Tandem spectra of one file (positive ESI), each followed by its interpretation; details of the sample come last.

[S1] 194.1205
105.0704 / 47% [C8H9+ loss of C3H7NO2]
107.0481 / 50% [C7H7O+ loss of C4H9NO]
133.0660 / 18% [C9H9O+ loss of C2H7NO]
135.0444 / 100% [C8H7O2+ loss of C3H9N]
135.0574 / 43%
135.0733 / 17%
136.0486 / 20%
166.9821 / 16%
192.1401 / 28%
194.1211 / 33%
Assignment: Best ion formula, uncertain: C11H16NO2+. Estimated probability 0.86. It comes off at 12.2 min.

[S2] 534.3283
86.0962 / 8% [C5H12N+]
124.9982 / 8% [C2H6O4P+]
184.0731 / 100% [C5H15NO4P+]
184.0948 / 8% [C9H14NO3+]
242.9613 / 8%
262.2270 / 8%
376.6865 / 8%
478.7558 / 8%
518.3254 / 40%
534.3235 / 48% [C26H49NO8P+ (precursor)]
Assignment: Tentatively the lipid PC 18:2 (C26H48NO8P, [M+H]+). Estimated probability 0.58. It comes off at 12.3 min.

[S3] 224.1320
77.0397 / 14% [C6H5+ loss of C6H13NO3]
91.0547 / 78% [C7H7+ loss of C5H11NO3]
93.0689 / 76% [C7H9+ loss of C5H9NO3]
119.0523 / 17%
120.9833 / 15%
121.0630 / 40% [C8H9O+ loss of C4H9NO2]
132.9660 / 37%
165.0538 / 100% [C9H9O3+ loss of C3H9N]
165.0687 / 16%
165.0777 / 14%
Assignment: Best ion formula, uncertain: C12H18NO3+. Estimated probability 0.83. It comes off at 12.3 min.

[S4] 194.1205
105.0685 / 23% [C8H9+ loss of C3H7NO2]
107.0487 / 37% [C7H7O+ loss of C4H9NO]
122.0369 / 10%
133.0673 / 19%
134.0682 / 10%
135.0429 / 100% [C8H7O2+ loss of C3H9N]
135.0723 / 13%
136.0471 / 18%
145.0735 / 8%
194.1189 / 12% [C11H16NO2+ (precursor)]
Assignment: Best ion formula, uncertain: C11H16NO2+. Estimated probability 0.84. It comes off at 12.3 min.

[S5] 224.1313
79.0534 / 13% [C6H7+ loss of C6H11NO3]
81.0344 / 13% [C5H5O+ loss of C7H13NO2]
91.0536 / 56% [C7H7+ loss of C5H11NO3]
93.0696 / 100% [C7H9+ loss of C5H9NO3]
103.0543 / 11% [C8H7+ loss of C4H11NO3]
119.0490 / 13% [C8H7O+ loss of C4H11NO2]
121.0668 / 68%
165.0567 / 85% [C9H9O3+ loss of C3H9N]
177.9582 / 12%
224.1305 / 86% [C12H18NO3+ (precursor)]
Assignment: Best ion formula, uncertain: C12H18NO3+. A better scan would help confirm this. Estimated probability 0.87. It comes off at 12.3 min.

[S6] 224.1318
79.0559 / 16% [C6H7+ loss of C6H11NO3]
91.0559 / 28% [C7H7+ loss of C5H11NO3]
93.0689 / 34% [C7H9+ loss of C5H9NO3]
103.0549 / 24% [C8H7+ loss of C4H11NO3]
119.0483 / 20% [C8H7O+ loss of C4H11NO2]
121.0645 / 39% [C8H9O+ loss of C4H9NO2]
149.0231 / 20%
165.0554 / 100% [C9H9O3+ loss of C3H9N]
165.0730 / 15%
224.1303 / 90% [C12H18NO3+ (precursor)]
Assignment: Best ion formula, uncertain: C12H18NO3+. Estimated probability 0.86. It comes off at 12.4 min.

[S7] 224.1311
91.0530 / 73% [C7H7+ loss of C5H11NO3]
93.0697 / 43% [C7H9+ loss of C5H9NO3]
95.0470 / 13%
121.0413 / 14%
121.0649 / 42% [C8H9O+ loss of C4H9NO2]
122.0684 / 12%
149.0232 / 67%
165.0558 / 100% [C9H9O3+ loss of C3H9N]
166.0575 / 19%
224.1283 / 77% [C12H18NO3+ (precursor)]
Assignment: Best ion formula, uncertain: C12H18NO3+. Estimated probability 0.83. It comes off at 12.4 min.

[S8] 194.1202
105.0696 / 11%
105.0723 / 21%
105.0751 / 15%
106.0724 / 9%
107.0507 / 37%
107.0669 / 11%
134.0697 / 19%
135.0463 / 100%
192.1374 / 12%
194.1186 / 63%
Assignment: Best ion formula, uncertain: C11H16NO2+. Much of the strong signal is not assigned to this ion. It comes off at 12.4 min.

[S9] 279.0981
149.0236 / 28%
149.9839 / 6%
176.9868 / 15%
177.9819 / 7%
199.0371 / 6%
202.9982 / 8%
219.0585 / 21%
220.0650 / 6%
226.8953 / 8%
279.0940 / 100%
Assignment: Best ion formula, uncertain: C18H16OP+. A better scan would help confirm this. It comes off at 12.4 min.

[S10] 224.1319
91.0547 / 48% [C7H7+ loss of C5H11NO3]
93.0697 / 45% [C7H9+ loss of C5H9NO3]
119.0509 / 21% [C8H7O+ loss of C4H11NO2]
121.0699 / 29%
149.0272 / 13%
156.9822 / 17%
164.0445 / 18%
165.0544 / 91% [C9H9O3+ loss of C3H9N]
166.0527 / 14%
224.1282 / 100% [C12H18NO3+ (precursor)]
Assignment: Best ion formula, uncertain: C12H18NO3+. Estimated probability 0.77. It comes off at 12.5 min.

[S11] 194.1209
90.0452 / 15%
104.0694 / 9% [C4H10NO2+ loss of C7H6]
105.0673 / 28%
107.0509 / 37% [C7H7O+ loss of C4H9NO]
133.0638 / 36% [C9H9O+ loss of C2H7NO]
135.0436 / 100% [C8H7O2+ loss of C3H9N]
136.0506 / 18%
137.0203 / 21%
165.0187 / 66%
194.1222 / 39%
Assignment: Best ion formula, uncertain: C11H16NO2+. Estimated probability 0.86. It comes off at 12.5 min.

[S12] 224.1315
91.0558 / 56% [C7H7+ loss of C5H11NO3]
93.0706 / 55% [C7H9+ loss of C5H9NO3]
116.9734 / 12%
118.0472 / 11%
119.0485 / 23% [C8H7O+ loss of C4H11NO2]
121.0671 / 32%
149.0246 / 12%
165.0558 / 100% [C9H9O3+ loss of C3H9N]
179.9885 / 15%
224.1296 / 97% [C12H18NO3+ (precursor)]
Assignment: Best ion formula, uncertain: C12H18NO3+. Estimated probability 0.80. It comes off at 12.5 min.

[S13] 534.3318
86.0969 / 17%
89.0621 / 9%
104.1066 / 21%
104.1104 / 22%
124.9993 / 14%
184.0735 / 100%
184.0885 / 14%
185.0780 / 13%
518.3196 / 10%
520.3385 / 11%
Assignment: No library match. Formula: undetermined. By mass alone: 104.1066 C5H14NO+, 86.0969 C5H12N+. Often a marker: 104.1066 (choline); isomers are possible. It comes off at 12.5 min.

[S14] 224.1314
91.0534 / 39% [C7H7+ loss of C5H11NO3]
92.0580 / 18%
93.0689 / 42% [C7H9+ loss of C5H9NO3]
94.0758 / 24%
117.9804 / 17%
119.0493 / 23% [C8H7O+ loss of C4H11NO2]
121.0652 / 23% [C8H9O+ loss of C4H9NO2]
155.9725 / 14%
165.0550 / 77% [C9H9O3+ loss of C3H9N]
224.1282 / 100% [C12H18NO3+ (precursor)]
Assignment: Best ion formula, uncertain: C12H18NO3+. Estimated probability 0.59. It comes off at 12.6 min.

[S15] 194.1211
89.0312 / 8%
94.0293 / 9% [C5H4NO+ loss of C6H12O]
105.0697 / 10% [C8H9+ loss of C3H7NO2]
107.0493 / 45% [C7H7O+ loss of C4H9NO]
133.0654 / 41% [C9H9O+ loss of C2H7NO]
134.0696 / 9%
135.0439 / 100% [C8H7O2+ loss of C3H9N]
136.0484 / 18%
148.0767 / 11% [C9H10NO+ loss of C2H6O]
194.1182 / 43% [C11H16NO2+ (precursor)]
Assignment: Likely formula C11H15NO2 ([M+H]+, ion C11H16NO2+). Estimated probability 0.81. It comes off at 12.7 min.

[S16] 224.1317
91.0550 / 46% [C7H7+ loss of C5H11NO3]
93.0714 / 42% [C7H9+ loss of C5H9NO3]
103.0559 / 14% [C8H7+ loss of C4H11NO3]
119.0488 / 15% [C8H7O+ loss of C4H11NO2]
121.0644 / 24% [C8H9O+ loss of C4H9NO2]
121.0743 / 21%
155.9762 / 17%
165.0548 / 100% [C9H9O3+ loss of C3H9N]
200.9725 / 20%
224.1293 / 26% [C12H18NO3+ (precursor)]
Assignment: Best ion formula, uncertain: C12H18NO3+. Estimated probability 0.81. It comes off at 12.7 min.

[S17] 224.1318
91.0547 / 100% [C7H7+ loss of C5H11NO3]
92.0551 / 14%
93.0715 / 40% [C7H9+ loss of C5H9NO3]
103.0535 / 19% [C8H7+ loss of C4H11NO3]
107.0488 / 21% [C7H7O+ loss of C5H11NO2]
119.0464 / 18%
120.0590 / 15%
121.0653 / 57% [C8H9O+ loss of C4H9NO2]
165.0536 / 65% [C9H9O3+ loss of C3H9N]
224.1309 / 74% [C12H18NO3+ (precursor)]
Assignment: Best ion formula, uncertain: C12H18NO3+. Estimated probability 0.86. It comes off at 12.7 min.

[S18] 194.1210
79.0522 / 18%
105.0712 / 42% [C8H9+ loss of C3H7NO2]
107.0481 / 60% [C7H7O+ loss of C4H9NO]
108.0523 / 18%
130.0737 / 10%
133.0675 / 22%
135.0442 / 100% [C8H7O2+ loss of C3H9N]
136.0472 / 18%
166.9831 / 10%
194.1173 / 69% [C11H16NO2+ (precursor)]
Assignment: Best ion formula, uncertain: C11H16NO2+. Estimated probability 0.86. It comes off at 12.8 min.

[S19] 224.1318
91.0531 / 52% [C7H7+ loss of C5H11NO3]
92.0498 / 35% [C6H6N+ loss of C6H12O3]
93.0573 / 33%
93.0715 / 52% [C7H9+ loss of C5H9NO3]
119.0485 / 22% [C8H7O+ loss of C4H11NO2]
120.0453 / 39% [C7H6NO+ loss of C5H12O2]
121.0517 / 36%
121.0639 / 77% [C8H9O+ loss of C4H9NO2]
165.0539 / 100% [C9H9O3+ loss of C3H9N]
224.1288 / 81%
Assignment: Best ion formula, uncertain: C12H18NO3+. Estimated probability 0.64. It comes off at 12.8 min.

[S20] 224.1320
91.0547 / 40% [C7H7+ loss of C5H11NO3]
93.0695 / 87% [C7H9+ loss of C5H9NO3]
119.0492 / 18% [C8H7O+ loss of C4H11NO2]
121.0686 / 72%
122.0684 / 14%
132.9656 / 17%
165.0561 / 100% [C9H9O3+ loss of C3H9N]
177.9573 / 18%
179.9800 / 14%
224.1301 / 59% [C12H18NO3+ (precursor)]
Assignment: Best ion formula, uncertain: C12H18NO3+. Estimated probability 0.61. It comes off at 13.0 min.

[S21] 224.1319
91.0554 / 70% [C7H7+ loss of C5H11NO3]
93.0695 / 53% [C7H9+ loss of C5H9NO3]
116.9725 / 14%
121.0642 / 36% [C8H9O+ loss of C4H9NO2]
131.9733 / 15%
150.0280 / 10%
155.9733 / 13%
165.0554 / 91% [C9H9O3+ loss of C3H9N]
166.0596 / 13%
224.1296 / 100% [C12H18NO3+ (precursor)]
Assignment: Best ion formula, uncertain: C12H18NO3+. Estimated probability 0.61. It comes off at 13.1 min.

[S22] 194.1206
78.0487 / 11%
89.0408 / 14%
105.0694 / 17% [C8H9+ loss of C3H7NO2]
107.0506 / 37% [C7H7O+ loss of C4H9NO]
108.0523 / 11%
133.0643 / 9% [C9H9O+ loss of C2H7NO]
135.0428 / 100% [C8H7O2+ loss of C3H9N]
136.0491 / 13%
192.1357 / 8%
194.1217 / 24%
Assignment: Best ion formula, uncertain: C11H16NO2+. Estimated probability 0.85. It comes off at 13.1 min.

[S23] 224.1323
91.0536 / 72% [C7H7+ loss of C5H11NO3]
93.0699 / 75% [C7H9+ loss of C5H9NO3]
93.0815 / 13%
116.9731 / 12%
121.0650 / 59% [C8H9O+ loss of C4H9NO2]
121.0773 / 16%
161.9684 / 13%
165.0553 / 84% [C9H9O3+ loss of C3H9N]
165.0741 / 21%
224.1292 / 100% [C12H18NO3+ (precursor)]
Assignment: Composition C12H18NO3+; not identified further. A better scan would help confirm this. Estimated probability 0.97. It comes off at 13.1 min.

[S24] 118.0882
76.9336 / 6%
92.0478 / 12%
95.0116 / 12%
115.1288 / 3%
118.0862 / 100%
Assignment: Best ion formula, uncertain: C5H12NO2+. It comes off at 13.1 min.

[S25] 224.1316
91.0551 / 100% [C7H7+ loss of C5H11NO3]
93.0712 / 66% [C7H9+ loss of C5H9NO3]
119.0462 / 17%
121.0632 / 57% [C8H9O+ loss of C4H9NO2]
132.9720 / 15%
155.9753 / 18%
165.0553 / 78% [C9H9O3+ loss of C3H9N]
177.9556 / 14%
187.9606 / 15%
224.1294 / 77% [C12H18NO3+ (precursor)]
Assignment: Best ion formula, uncertain: C12H18NO3+. Estimated probability 0.85. It comes off at 13.2 min.

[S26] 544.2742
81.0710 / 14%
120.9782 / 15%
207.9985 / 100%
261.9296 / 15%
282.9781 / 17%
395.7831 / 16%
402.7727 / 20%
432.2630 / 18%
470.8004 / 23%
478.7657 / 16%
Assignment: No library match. Formula: undetermined. By mass alone: 81.0710 C6H9+. It comes off at 13.7 min.

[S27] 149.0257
93.0320 / 8% [C6H5O+ loss of C2O2]
111.0456 / 9%
116.9726 / 7%
121.0293 / 100% [C7H5O2+ loss of CO]
121.0372 / 45%
121.0693 / 7%
121.1343 / 4%
122.0423 / 4%
123.9658 / 7%
149.0248 / 93% [C8H5O3+ (precursor)]
Assignment: Best ion formula, uncertain: C8H5O3+. A better scan would help confirm this. Estimated probability 0.90. It comes off at 14.3 min.

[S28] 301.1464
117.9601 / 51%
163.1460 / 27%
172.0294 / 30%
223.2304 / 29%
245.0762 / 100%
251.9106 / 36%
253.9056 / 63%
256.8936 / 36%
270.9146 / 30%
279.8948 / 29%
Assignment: Composition C16H22NaO4+; not identified further. Another ion of the same compound would help confirm this. It comes off at 14.3 min.

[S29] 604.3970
121.0652 / 9% [C8H9O+]
163.0760 / 21% [C10H11O2+]
177.1281 / 100% [C12H17O+]
178.1314 / 19%
207.1036 / 35% [C12H15O3+]
219.1380 / 18% [C14H19O2+]
263.1643 / 72% [C16H23O3+]
264.1678 / 11%
475.2323 / 25% [C26H35O8+ loss of C8H19N]
531.2964 / 9% [C30H43O8+ loss of C4H11N]
Assignment: Tentatively Cc1cc(CCC(=O)OCCOCCOCCOC(=O)CCc2cc(C)c(O)c(C(C)(C)C)c2)cc(C(C)(C)C)c1O (C34H50O8, [M+NH4]+). A better scan would help confirm this. Estimated probability 0.51. It comes off at 14.5 min.
Chance of each structure for C34H50O8 [M+NH4]+: Cc1cc(CCC(=O)OCCOCCOCCOC(=O)CCc2cc(C)c(O)c(C(C)(C)C)c2)cc(C(C)(C)C)c1O 51%; other 49%

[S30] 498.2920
88.0400 / 23% [C3H6NO2+]
98.9872 / 13%
106.0488 / 11% [C3H8NO3+]
155.0089 / 16% [C3H8O5P+]
173.0227 / 10%
313.2777 / 100% [C19H37O3+ loss of C3H8NO6P]
313.3091 / 14% [C20H41O2+ loss of C2H4NO7P]
314.2798 / 20%
393.2426 / 32% [C19H38O6P+ loss of C3H7NO3]
394.2467 / 9%
Assignment: Tentatively the lipid LPS 16:0 (C22H44NO9P, [M+H]+). Estimated probability 0.64. It comes off at 14.7 min.

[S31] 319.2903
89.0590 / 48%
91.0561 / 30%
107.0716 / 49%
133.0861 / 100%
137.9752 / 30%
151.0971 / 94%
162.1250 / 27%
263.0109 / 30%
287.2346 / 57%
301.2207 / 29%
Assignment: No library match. Formula: undetermined. By mass alone: 89.0590 C4H9O2+. Often a marker: 89.0590 (polyethylene glycol unit); isomers are possible. It comes off at 14.9 min.

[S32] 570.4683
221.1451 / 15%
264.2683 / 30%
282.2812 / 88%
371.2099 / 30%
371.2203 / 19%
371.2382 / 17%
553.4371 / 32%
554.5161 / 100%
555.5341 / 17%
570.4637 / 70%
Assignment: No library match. Formula: undetermined. Precursor loses NH3 to 553.4371. It comes off at 15.2 min.

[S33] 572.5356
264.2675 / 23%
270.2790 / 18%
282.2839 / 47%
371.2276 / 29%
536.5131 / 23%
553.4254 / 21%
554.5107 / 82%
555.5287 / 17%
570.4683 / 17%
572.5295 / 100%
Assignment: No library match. Formula: undetermined. Precursor loses 2 H2O to 536.5131. It comes off at 15.2 min.

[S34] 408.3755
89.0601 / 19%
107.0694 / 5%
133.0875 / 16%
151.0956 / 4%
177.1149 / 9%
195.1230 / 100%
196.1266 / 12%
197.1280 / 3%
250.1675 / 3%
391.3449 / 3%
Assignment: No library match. Formula: undetermined. By mass alone: 107.0694 C4H11O3+, 89.0601 C4H9O2+. Often a marker: 89.0601 (polyethylene glycol unit); isomers are possible. It comes off at 15.5 min.
